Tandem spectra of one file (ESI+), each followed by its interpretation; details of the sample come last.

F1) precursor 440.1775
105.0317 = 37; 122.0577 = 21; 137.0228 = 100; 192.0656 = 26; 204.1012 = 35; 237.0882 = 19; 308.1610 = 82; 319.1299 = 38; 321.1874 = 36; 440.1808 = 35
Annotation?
Candidate ion formulas, none certain: C23H26N3O6+, score 0.15. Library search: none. Retention time: 7.1 min.

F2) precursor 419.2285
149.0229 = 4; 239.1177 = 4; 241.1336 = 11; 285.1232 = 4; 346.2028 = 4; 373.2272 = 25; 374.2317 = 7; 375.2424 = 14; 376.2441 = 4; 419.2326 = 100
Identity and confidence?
C26H31N2O3+; most likely C26H30N2O3 as [M+H]+. No structure assigned. (p = 0.72). Retention time: 6.8 min.
Peak formulas, by exact mass: 149.0229 = C8H5O3+; 239.1177 = C15H15N2O+ (loss of C11H16O2); 241.1336 = C15H17N2O+ (loss of C11H14O2); 373.2272 = C25H29N2O+ (loss of CH2O2); 375.2424 = C25H31N2O+ (loss of CO2); 419.2326 = C26H31N2O3+ (precursor)

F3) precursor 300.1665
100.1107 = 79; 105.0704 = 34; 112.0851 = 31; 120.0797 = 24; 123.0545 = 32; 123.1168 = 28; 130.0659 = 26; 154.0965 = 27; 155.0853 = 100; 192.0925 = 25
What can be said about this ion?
Small ions: 123.1168 C9H15+, 100.1107 C6H14N+. Formula: undetermined. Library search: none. Retention time: 6.4 min.

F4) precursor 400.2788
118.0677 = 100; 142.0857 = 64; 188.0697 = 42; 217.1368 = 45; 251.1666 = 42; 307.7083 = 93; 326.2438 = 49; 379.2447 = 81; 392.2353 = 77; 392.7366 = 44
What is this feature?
Formula: undetermined. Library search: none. Retention time: 5.5 min.

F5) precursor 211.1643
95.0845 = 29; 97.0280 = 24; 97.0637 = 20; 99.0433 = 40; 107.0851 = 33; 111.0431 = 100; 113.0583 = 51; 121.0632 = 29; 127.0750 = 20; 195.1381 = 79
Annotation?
Formula: undetermined. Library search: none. Retention time: 8.1 min.

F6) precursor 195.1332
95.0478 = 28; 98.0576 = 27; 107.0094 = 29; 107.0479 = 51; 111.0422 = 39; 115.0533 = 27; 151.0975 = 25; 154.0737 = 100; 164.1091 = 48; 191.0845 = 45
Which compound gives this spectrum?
Formula: undetermined. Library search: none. Retention time: 9.0 min.

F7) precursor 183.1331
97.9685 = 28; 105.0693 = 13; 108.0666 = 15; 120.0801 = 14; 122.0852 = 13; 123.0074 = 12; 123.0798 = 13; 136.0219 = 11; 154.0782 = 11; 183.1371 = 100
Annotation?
Formula: undetermined. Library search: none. Retention time: 6.6 min.

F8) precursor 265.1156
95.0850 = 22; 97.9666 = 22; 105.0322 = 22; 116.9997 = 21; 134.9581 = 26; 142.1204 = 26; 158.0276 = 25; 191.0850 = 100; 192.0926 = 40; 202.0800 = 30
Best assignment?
Tentative composition C16H18NaO2+. Another ion of the same compound would help confirm this. Much of the strong signal is not assigned to this ion. Retention time: 7.8 min.

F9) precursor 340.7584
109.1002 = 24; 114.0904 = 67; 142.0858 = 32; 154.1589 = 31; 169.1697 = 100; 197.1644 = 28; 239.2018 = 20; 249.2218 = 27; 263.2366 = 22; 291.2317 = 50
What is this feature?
Formula: undetermined. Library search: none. Retention time: 7.4 min.

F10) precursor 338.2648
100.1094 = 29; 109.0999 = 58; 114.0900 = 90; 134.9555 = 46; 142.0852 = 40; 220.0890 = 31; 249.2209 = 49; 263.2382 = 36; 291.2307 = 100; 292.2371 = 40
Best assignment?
Tentative composition C20H36NO3+. (p = 0.55). Retention time: 7.6 min.
Peak formulas, by exact mass: 109.0999 = C8H13+; 114.0900 = C6H12NO+; 142.0852 = C7H12NO2+ (loss of C13H24O); 249.2209 = C17H29O+ (loss of C3H7NO2); 263.2382 = C18H31O+ (loss of C2H5NO2); 291.2307 = C19H31O2+ (loss of CH5NO)

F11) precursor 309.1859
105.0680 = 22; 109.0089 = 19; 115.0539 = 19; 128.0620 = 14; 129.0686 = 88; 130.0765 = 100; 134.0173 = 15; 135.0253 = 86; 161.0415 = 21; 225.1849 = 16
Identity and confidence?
Candidate ion formulas, none certain: C18H29O2S+, score 0.11. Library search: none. Retention time: 9.3 min.

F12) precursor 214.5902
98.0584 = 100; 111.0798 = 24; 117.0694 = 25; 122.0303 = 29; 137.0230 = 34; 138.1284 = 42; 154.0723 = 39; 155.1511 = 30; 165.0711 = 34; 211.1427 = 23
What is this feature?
Formula: undetermined. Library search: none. Retention time: 7.9 min.

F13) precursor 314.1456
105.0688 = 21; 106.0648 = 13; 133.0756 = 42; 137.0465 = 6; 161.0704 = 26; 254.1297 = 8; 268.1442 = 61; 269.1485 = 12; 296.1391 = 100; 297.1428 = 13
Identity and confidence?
Candidate ion formulas, none certain: C17H20N3O3+, score 0.10. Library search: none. Retention time: 5.6 min.

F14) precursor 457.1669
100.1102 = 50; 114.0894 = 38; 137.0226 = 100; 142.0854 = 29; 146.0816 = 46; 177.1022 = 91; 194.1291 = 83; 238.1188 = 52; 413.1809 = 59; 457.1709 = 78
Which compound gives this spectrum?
Losses from the precursor: CO2 to 413.1809. Small ions: 100.1102 C6H14N+. Formula: undetermined. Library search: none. Retention time: 6.4 min.

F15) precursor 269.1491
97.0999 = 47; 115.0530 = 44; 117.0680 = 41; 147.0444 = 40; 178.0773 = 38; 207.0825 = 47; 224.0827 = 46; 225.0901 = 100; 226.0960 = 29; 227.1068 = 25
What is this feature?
Small ions: 97.0999 C7H13+. Formula: undetermined. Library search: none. Retention time: 7.0 min.

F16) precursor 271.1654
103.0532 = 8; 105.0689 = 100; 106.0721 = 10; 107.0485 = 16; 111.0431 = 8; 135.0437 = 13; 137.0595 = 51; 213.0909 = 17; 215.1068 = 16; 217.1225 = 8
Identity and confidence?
Candidate ion formulas, none certain: C18H23O2+, score 0.33. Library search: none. Retention time: 9.2 min.

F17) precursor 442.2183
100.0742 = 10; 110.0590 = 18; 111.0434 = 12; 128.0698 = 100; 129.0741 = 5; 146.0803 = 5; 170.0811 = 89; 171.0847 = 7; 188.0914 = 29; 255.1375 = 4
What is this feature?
Candidate ion formulas, none certain: C22H36NO6S+, score 0.09. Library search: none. Retention time: 7.7 min.

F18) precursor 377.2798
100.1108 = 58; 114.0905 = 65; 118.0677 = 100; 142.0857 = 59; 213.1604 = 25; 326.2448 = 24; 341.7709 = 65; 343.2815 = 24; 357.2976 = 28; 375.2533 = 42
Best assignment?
Small ions: 100.1108 C6H14N+. Formula: undetermined. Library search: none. Retention time: 5.3 min.

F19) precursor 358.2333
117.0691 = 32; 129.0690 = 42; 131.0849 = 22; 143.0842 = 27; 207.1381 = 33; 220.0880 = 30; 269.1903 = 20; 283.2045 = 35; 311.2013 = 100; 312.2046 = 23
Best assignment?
Losses from the precursor: C2H5NO2 to 283.2045. Candidate ion formulas, none certain: C22H32NO3+, score 0.43. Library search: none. Retention time: 6.9 min.

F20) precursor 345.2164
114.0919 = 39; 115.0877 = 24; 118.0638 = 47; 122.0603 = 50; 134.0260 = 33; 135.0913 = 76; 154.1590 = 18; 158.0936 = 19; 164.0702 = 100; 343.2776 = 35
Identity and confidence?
Small ions: 154.1590 C10H20N+, 115.0877 C5H11N2O+. Formula: undetermined. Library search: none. Retention time: 7.4 min.

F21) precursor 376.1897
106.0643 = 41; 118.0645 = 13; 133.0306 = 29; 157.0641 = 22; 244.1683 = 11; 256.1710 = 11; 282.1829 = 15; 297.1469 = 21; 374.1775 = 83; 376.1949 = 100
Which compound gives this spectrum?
Formula: undetermined. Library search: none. Retention time: 7.9 min.

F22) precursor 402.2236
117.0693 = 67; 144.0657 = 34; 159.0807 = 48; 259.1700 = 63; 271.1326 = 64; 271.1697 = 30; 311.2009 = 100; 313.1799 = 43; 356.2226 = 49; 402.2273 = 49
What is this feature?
Tentative composition C23H32NO5+. (p = 0.77). Retention time: 6.9 min.
Possible structures (probability): CC12CCC3C(CCC4=CC(O)CCC43C=NO)C1(O)CCC2C1=CC(=O)OC1 as [M+H]+ (0.20); O=C1OC(O)C=C1C1CC=C(CCCCCC=CCc2ccccc2)C(O)O1 as [M+NH4]+ (0.04); something else (0.76)
Peak formulas, by exact mass: 117.0693 = C9H9+; 144.0657 = C6H10NO3+; 159.0807 = C11H11O+; 259.1700 = C17H23O2+ (loss of C6H9NO3); 271.1326 = C17H19O3+ (loss of C6H13NO2); 271.1697 = C18H23O2+ (loss of C5H9NO3); 311.2009 = C21H27O2+ (loss of C2H5NO3); 313.1799 = C20H25O3+ (loss of C3H7NO2); 356.2226 = C22H30NO3+ (loss of CH2O2); 402.2273 = C23H32NO5+ (precursor)

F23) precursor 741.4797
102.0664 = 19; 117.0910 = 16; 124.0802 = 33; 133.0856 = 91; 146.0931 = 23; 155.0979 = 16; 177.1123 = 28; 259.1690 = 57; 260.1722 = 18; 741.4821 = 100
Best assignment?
Formula: undetermined. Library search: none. Retention time: 8.7 min.

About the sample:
Species: Photorhabdus or Xenorhabdus
MS platform: impact
Preparation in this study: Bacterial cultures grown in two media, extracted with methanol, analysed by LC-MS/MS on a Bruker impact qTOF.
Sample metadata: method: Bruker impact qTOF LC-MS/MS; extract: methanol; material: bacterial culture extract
Project: PhotoXeno Thai screen
